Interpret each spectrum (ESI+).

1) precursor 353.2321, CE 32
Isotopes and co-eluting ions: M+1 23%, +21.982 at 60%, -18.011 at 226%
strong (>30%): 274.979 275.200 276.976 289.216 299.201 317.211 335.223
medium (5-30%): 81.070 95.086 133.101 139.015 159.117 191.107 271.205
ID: Likely formula C20H32O5 ([M+H]+, ion C20H33O5+). RT = 12.3 min.
Fragment ions: 81.070 C6H9+; 95.086 C7H11+; 133.101 C10H13+; 159.117 C12H15+ (C8H18O5 lost); 191.107 C12H15O2+ (C8H18O3 lost); 275.200 C18H27O2+ (C2H6O3 lost); 289.216 C19H29O2+ (CH2O2 + H2O lost); 299.201 C20H27O2+ (3 H2O lost); 317.211 C20H29O3+ (2 H2O lost)

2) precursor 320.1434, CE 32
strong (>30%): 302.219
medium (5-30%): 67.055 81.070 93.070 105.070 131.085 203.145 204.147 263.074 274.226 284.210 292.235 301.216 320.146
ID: Small ions: 131.085 C10H11+, 105.070 C8H9+, 93.070 C7H9+, 81.070 C6H9+, 67.055 C5H7+. The spectrum may be mixed. RT = 12.4 min

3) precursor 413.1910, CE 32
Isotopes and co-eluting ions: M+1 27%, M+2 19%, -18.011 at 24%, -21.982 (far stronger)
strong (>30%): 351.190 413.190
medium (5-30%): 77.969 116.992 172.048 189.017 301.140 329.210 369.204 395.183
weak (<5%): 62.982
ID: No annotation. RT = 12.3 min

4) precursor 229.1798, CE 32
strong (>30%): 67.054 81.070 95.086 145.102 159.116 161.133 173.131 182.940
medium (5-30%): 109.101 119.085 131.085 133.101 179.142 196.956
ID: Small ions: 109.101 C8H13+, 95.086 C7H11+, 81.070 C6H9+, 67.054 C5H7+. The spectrum may be mixed. RT = 12.4 min

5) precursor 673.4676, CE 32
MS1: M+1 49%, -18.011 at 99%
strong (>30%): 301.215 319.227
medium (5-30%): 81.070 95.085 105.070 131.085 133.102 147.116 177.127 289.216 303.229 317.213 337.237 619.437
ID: Tentative composition C40H65O8+. RT = 12.4 min.
Fragment ions: 81.070 C6H9+; 95.085 C7H11+; 105.070 C8H9+; 131.085 C10H11+; 133.102 C10H13+; 177.127 C12H17O+; 289.216 C19H29O2+; 319.227 C20H31O3+; 337.237 C20H33O4+; 619.437 C40H59O5+ (3 H2O lost)

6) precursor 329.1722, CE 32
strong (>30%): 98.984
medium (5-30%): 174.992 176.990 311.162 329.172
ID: Candidate ion formulas, none certain: C13H30O7P+ 0.52; C18H26NaO4+ 0.12. Top candidate: [M+H]+ of C13H29O7P. Under C13H30O7P+: assigned ions: 311.162 C13H28O6P+, 98.984 H4O4P+. The spectrum may be mixed. RT = 12.5 min

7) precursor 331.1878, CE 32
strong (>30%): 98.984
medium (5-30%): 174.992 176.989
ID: Tentative composition C18H28NaO4+. The spectrum may be mixed. RT = 12.4 min

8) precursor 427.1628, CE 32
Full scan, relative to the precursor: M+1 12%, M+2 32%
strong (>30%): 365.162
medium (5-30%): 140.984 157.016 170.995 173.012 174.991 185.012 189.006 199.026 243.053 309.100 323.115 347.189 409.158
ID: Candidate ion formulas, none certain: C20H28ClN2O6+ 0.34. RT = 12.4 min

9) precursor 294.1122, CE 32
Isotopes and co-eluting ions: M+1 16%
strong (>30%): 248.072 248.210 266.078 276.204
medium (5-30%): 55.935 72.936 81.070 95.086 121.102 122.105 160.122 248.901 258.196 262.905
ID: Likely iron adduct ion: FeC11H26O5+. A better scan would help confirm this. RT = 12.4 min

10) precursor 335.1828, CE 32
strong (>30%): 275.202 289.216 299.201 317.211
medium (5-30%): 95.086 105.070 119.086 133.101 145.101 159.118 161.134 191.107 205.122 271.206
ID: Tentative composition C17H28NaO5+. This spectrum alone may not be enough to confirm it. The spectrum may be mixed. RT = 12.4 min

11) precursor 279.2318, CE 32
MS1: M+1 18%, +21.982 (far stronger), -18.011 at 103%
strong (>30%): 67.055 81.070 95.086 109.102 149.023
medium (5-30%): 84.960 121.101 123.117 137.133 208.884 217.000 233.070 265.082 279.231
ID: The ion is C18H31O2+. RT = 12.4 min

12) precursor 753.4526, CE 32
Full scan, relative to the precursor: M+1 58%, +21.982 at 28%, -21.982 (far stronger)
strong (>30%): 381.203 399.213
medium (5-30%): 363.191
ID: No annotation. RT = 12.4 min

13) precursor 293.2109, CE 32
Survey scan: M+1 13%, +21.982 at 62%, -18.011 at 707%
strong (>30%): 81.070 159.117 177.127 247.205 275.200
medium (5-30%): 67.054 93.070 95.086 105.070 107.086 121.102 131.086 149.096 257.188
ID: Precursor loses H2O to 275.200, CH2O2 to 247.205. Small ions: 159.117 C12H15+, 131.086 C10H11+, 121.102 C9H13+, 107.086 C8H11+, 105.070 C8H9+, 95.086 C7H11+, 93.070 C7H9+, 81.070 C6H9+, 67.054 C5H7+. RT = 12.4 min

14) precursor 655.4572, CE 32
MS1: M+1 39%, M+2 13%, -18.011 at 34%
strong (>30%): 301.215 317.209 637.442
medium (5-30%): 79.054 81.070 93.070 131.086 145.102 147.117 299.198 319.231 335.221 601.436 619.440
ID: Tentative composition C40H63O7+. A better scan would help confirm this. RT = 12.4 min.
Fragment ions: 79.054 C6H7+; 81.070 C6H9+; 93.070 C7H9+; 131.086 C10H11+; 145.102 C11H13+; 147.117 C11H15+; 301.215 C20H29O2+; 335.221 C20H31O4+

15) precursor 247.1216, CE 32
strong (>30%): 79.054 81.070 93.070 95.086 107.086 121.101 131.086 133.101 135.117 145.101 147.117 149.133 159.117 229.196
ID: Small ions: 145.101 C11H13+, 135.117 C10H15+, 131.086 C10H11+, 121.101 C9H13+, 107.086 C8H11+, 95.086 C7H11+, 93.070 C7H9+, 81.070 C6H9+, 79.054 C6H7+. The spectrum may be mixed. RT = 12.4 min

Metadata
Mass spectrometer: Thermo Q Exactive HF-X Orbitrap
Preparation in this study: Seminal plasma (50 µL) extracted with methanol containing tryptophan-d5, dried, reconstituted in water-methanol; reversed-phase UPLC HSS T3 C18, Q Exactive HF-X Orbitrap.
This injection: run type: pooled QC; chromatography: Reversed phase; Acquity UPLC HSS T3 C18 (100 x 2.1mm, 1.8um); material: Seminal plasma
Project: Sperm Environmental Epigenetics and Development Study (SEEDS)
